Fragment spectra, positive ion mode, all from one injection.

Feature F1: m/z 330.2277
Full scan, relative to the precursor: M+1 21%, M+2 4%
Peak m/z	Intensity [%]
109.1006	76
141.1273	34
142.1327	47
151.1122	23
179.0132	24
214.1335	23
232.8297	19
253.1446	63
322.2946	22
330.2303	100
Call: Ion formula probably C17H32NO5+. This scan alone may not settle the call. Much of the strong signal is not assigned to this ion. Observed at 5.0 min. Energy setting: 15.

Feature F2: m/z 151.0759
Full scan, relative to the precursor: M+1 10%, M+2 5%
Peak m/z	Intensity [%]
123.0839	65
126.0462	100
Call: Ion formula C9H11O2+; adduct and structure open. This scan alone may not settle the call. Much of the strong signal is not assigned to this ion. Observed at 5.1 min. Energy setting: 15.

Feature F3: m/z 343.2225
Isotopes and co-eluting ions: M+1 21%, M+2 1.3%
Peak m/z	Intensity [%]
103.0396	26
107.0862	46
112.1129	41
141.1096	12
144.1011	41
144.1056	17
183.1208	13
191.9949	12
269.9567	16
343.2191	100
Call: By mass alone: 112.1129 C7H14N+, 107.0862 C8H11+, 103.0396 C4H7O3+. Formula: undetermined. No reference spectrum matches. Observed at 4.7 min. Energy setting: 15.

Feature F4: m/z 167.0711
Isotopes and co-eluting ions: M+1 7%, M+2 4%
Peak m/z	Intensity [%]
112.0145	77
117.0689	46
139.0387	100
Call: Ion C9H11O3+, likely [M+H]+ of C9H10O3; structure open. This scan alone may not settle the call. (p = 0.73). Observed at 5.0 min. Energy setting: 15.
Annotated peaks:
139.0387: C7H7O3+ loss of C2H4
Chance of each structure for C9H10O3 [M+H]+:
4-oxo-5,6,7,7a-tetrahydro-3aH-1-benzofuran-5-carbaldehyde, O=CC1CCC2OC=CC2C1=O (0.06)
(2-Methylphenoxy)acetic acid, Cc1ccccc1OCC(=O)O (0.04)
other (0.90)

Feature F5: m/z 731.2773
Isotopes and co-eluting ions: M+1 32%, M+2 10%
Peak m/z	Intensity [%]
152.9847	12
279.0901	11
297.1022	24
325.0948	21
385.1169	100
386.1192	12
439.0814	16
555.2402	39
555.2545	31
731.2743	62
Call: Candidate ion formulas, none certain: C34H43N4O14+ 0.11. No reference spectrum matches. Observed at 4.8 min. Energy setting: 15.

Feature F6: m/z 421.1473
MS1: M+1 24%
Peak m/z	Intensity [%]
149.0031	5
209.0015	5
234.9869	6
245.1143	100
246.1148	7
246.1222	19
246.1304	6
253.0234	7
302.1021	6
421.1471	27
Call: Ion C19H26NaO9+, likely [M+Na]+ of C19H26O9; structure open. This scan alone may not settle the call. (p = 0.75). Observed at 5.2 min. Energy setting: 15.
Annotated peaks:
421.1471: precursor
245.1143: C13H18NaO3+

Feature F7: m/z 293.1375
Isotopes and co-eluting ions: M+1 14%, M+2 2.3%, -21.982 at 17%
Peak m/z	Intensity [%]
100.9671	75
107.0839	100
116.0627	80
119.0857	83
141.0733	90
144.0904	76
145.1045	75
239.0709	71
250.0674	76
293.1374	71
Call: Ion formula probably C16H21O5+. This scan alone may not settle the call. Much of the strong signal is not assigned to this ion. Observed at 5.1 min. Energy setting: 15.

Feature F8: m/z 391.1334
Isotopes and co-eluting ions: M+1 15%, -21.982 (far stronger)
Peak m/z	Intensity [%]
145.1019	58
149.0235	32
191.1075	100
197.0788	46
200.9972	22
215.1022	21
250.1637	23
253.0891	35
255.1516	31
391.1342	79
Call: Precursor loses C6H8O6 to 215.1022. By mass alone: 145.1019 C11H13+. Formula: undetermined. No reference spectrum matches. Observed at 4.8 min. Energy setting: 15.

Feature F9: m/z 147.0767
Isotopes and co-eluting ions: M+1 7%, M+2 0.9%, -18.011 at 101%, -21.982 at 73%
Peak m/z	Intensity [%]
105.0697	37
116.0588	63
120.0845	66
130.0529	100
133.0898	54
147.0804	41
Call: Ion formula probably C5H11N2O3+. May be an in-source fragment. Observed at 4.5 min. Energy setting: 15.

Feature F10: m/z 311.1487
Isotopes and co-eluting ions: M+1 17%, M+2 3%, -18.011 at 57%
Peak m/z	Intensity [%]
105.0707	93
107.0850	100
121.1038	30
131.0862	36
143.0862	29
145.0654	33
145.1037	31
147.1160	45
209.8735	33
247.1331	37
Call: Ion C16H23O6+, likely [M+H]+ of C16H22O6; structure open. (p = 0.83). Observed at 4.8 min. Energy setting: 15.
Annotated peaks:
247.1331: C15H19O3+ loss of CH2O2 + H2O
147.1160: C11H15+
145.0654: C10H9O+
143.0862: C11H11+
131.0862: C10H11+
107.0850: C8H11+
105.0707: C8H9+

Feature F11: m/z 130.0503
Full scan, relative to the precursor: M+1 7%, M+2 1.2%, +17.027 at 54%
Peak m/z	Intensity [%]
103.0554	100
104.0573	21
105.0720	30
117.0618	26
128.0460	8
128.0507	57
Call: Formula: undetermined. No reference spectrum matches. Observed at 4.4 min. Energy setting: 15.

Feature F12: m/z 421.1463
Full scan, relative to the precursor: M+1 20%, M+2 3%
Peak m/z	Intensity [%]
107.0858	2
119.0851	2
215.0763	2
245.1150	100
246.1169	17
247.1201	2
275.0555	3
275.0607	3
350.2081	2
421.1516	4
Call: Ion C19H26NaO9+, likely [M+Na]+ of C19H26O9; structure open. This scan alone may not settle the call. (p = 0.75). Observed at 4.6 min. Energy setting: 15.
Annotated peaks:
421.1516: precursor
245.1150: C13H18NaO3+

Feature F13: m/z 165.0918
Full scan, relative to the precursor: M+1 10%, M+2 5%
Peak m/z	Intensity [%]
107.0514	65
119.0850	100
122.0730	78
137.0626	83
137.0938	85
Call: Ion C10H13O2+, likely [M+H]+ of C10H12O2; structure open. Observed at 5.0 min. Energy setting: 15.

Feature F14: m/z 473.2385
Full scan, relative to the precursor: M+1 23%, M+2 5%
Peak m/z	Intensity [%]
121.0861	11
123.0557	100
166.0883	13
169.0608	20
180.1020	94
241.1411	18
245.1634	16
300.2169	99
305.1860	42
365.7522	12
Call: By mass alone: 121.0861 C5H13O3+. Formula: undetermined. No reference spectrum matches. Observed at 4.9 min. Energy setting: 15.

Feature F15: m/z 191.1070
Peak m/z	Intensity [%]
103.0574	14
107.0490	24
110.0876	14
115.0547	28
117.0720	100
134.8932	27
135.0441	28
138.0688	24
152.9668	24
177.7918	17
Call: Ion formula probably C12H15O2+. Much of the strong signal is not assigned to this ion. The spectrum may be mixed. Observed at 5.1 min. Energy setting: 15.

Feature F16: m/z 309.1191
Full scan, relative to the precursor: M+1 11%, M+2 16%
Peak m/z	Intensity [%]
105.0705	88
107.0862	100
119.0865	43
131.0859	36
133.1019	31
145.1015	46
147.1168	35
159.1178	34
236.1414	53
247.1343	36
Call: By mass alone: 159.1178 C12H15+, 147.1168 C11H15+, 145.1015 C11H13+, 133.1019 C10H13+, 131.0859 C10H11+, 119.0865 C9H11+, 107.0862 C8H11+, 105.0705 C8H9+. Formula: undetermined. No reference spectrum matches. Observed at 4.5 min. Energy setting: 15.

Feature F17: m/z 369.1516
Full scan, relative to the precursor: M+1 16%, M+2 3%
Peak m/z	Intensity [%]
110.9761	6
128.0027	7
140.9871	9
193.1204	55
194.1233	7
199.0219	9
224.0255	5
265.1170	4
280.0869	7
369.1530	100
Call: Ion formula probably C16H26NaO8+. This scan alone may not settle the call. (p = 0.79). Observed at 4.4 min. Energy setting: 15.
Annotated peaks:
369.1530: precursor
199.0219: C6H8NaO6+
193.1204: C10H18NaO2+

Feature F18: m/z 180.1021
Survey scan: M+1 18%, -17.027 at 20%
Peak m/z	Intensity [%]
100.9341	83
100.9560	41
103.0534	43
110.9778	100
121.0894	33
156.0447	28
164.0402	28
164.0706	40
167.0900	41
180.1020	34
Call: Ion formula probably C10H14NO2+. This scan alone may not settle the call. Much of the strong signal is not assigned to this ion. Observed at 5.0 min. Energy setting: 15.

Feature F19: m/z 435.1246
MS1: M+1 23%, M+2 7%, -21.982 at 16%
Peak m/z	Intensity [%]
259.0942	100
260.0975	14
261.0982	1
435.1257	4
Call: Ion formula probably C19H24NaO10+. This scan alone may not settle the call. (p = 0.79). Observed at 4.5 min. Energy setting: 15.
Annotated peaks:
435.1257: precursor
259.0942: C13H16NaO4+

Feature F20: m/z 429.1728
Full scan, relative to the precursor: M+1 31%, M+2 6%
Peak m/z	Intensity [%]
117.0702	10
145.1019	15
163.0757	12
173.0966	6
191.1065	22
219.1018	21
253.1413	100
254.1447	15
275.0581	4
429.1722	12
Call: Ion formula C18H30NaO10+; adduct and structure open. This scan alone may not settle the call. (p = 0.96). Observed at 4.5 min. Energy setting: 15.
Annotated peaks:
429.1722: precursor
253.1413: C12H22NaO4+
219.1018: C13H15O3+
191.1065: C12H15O2+
173.0966: C12H13O+
163.0757: C10H11O2+
145.1019: C11H13+
117.0702: C9H9+

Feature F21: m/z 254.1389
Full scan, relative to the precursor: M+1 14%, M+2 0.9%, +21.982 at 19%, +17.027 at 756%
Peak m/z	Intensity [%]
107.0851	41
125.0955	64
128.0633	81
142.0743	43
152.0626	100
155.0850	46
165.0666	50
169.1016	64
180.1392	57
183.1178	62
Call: Ion formula C13H20NO4+; adduct and structure open. Another ion of the same compound would help confirm this. Observed at 4.5 min. Energy setting: 15.

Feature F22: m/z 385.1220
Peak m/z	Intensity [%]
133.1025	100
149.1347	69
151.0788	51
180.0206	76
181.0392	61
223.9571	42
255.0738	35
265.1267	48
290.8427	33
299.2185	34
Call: Ion formula probably C19H22NaO7+. Another ion of the same compound would help confirm this. Much of the strong signal is not assigned to this ion. Observed at 4.7 min. Energy setting: 15.

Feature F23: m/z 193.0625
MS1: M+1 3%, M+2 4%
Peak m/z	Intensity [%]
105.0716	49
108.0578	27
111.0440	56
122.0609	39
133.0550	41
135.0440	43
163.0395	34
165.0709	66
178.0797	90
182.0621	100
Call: Likely multiply charged ion. Another ion of the same compound would help confirm this. (p = 0.90). Observed at 4.7 min. Energy setting: 15.

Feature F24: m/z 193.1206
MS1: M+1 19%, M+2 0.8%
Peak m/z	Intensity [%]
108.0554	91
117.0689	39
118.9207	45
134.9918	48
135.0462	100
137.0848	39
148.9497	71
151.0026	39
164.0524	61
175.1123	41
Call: Ion formula probably C12H17O2+. The call may need more than this one scan. Much of the strong signal is not assigned to this ion. Observed at 5.1 min. Energy setting: 15.

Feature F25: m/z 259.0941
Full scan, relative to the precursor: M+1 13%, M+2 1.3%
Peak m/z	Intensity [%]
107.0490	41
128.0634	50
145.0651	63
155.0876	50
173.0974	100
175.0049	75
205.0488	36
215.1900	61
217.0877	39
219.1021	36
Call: Ion formula C13H16NaO4+; adduct and structure open. Another ion of the same compound would help confirm this. Much of the strong signal is not assigned to this ion. Observed at 4.5 min. Energy setting: 15.

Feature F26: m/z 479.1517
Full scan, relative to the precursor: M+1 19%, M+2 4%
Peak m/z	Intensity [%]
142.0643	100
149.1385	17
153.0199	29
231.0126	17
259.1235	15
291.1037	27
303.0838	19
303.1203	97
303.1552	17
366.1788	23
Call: Precursor loses C6H8O6 to 303.1203. By mass alone: 149.1385 C5H17N4O+. Formula: undetermined. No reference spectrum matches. Observed at 5.1 min. Energy setting: 15.

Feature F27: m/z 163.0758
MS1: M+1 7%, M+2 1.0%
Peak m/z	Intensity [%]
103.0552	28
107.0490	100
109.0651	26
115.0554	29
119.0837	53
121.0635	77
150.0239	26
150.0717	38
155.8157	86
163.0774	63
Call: Precursor loses C2H4O2 to 103.0552. By mass alone: 115.0554 C9H7+, 103.0552 C8H7+. Formula: undetermined. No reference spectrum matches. Observed at 4.9 min. Energy setting: 15.

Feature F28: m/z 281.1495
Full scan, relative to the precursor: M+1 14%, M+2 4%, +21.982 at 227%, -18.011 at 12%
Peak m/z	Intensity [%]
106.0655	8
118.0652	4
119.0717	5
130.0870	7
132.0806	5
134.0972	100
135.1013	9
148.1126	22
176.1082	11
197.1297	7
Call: Ion C14H21N2O4+, likely [M+H]+ of C14H20N2O4; structure open. Class: Carboxylic acids and derivatives. (p = 0.75). Observed at 4.7 min. Energy setting: 15.
Annotated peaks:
197.1297: C10H17N2O2+ loss of C4H4O2
176.1082: C11H14NO+
148.1126: C10H14N+
134.0972: C9H12N+
132.0806: C9H10N+
130.0870: C6H12NO2+
119.0717: C5H11O3+
106.0655: C7H8N+
Chance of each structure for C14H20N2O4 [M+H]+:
CC(=O)NC1C=CC(CCC(NC(C)=O)C(=O)O)C=C1 (0.11)
CC(=O)NC(CCCCn1cccc1C(C)=O)C(=O)O (in silico) (0.05)
other (0.84)

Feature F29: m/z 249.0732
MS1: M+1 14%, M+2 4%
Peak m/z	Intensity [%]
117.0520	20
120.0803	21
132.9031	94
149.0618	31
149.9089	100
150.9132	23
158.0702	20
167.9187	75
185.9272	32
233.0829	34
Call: Formula: undetermined. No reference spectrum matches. Observed at 4.9 min. Energy setting: 15.

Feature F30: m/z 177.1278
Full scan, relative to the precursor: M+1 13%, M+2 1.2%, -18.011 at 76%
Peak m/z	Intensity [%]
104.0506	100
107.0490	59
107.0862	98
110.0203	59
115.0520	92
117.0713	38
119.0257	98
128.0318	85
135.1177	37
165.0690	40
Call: Ion formula C12H17O+; adduct and structure open. Another ion of the same compound would help confirm this. Much of the strong signal is not assigned to this ion. Observed at 4.6 min. Energy setting: 15.

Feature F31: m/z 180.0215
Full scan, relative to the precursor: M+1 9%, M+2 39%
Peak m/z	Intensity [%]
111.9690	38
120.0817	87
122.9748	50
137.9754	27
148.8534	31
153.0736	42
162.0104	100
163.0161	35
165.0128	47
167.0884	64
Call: Ion formula C9H7ClNO+; adduct and structure open. This scan alone may not settle the call. Much of the strong signal is not assigned to this ion. Observed at 4.4 min. Energy setting: 15.

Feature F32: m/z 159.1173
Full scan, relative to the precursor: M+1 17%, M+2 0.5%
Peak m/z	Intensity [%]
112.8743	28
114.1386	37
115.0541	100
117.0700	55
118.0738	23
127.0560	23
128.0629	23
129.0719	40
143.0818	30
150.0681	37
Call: Ion formula probably C12H15+. This scan alone may not settle the call. Much of the strong signal is not assigned to this ion. Observed at 5.2 min. Energy setting: 15.

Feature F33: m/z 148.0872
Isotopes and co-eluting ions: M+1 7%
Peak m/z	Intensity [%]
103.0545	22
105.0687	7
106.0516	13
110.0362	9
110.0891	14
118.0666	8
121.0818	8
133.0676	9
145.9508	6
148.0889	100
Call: By mass alone: 103.0545 C8H7+. Formula: undetermined. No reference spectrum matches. Observed at 5.2 min. Energy setting: 15.

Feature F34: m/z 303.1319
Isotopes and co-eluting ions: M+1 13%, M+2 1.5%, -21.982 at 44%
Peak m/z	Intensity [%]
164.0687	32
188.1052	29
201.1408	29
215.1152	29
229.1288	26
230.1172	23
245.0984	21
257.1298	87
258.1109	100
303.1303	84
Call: Ion formula C14H20N2NaO4+; adduct and structure open. Another ion of the same compound would help confirm this. Observed at 4.7 min. Energy setting: 15.

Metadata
Acquired on: Waters SYNAPT G2-S
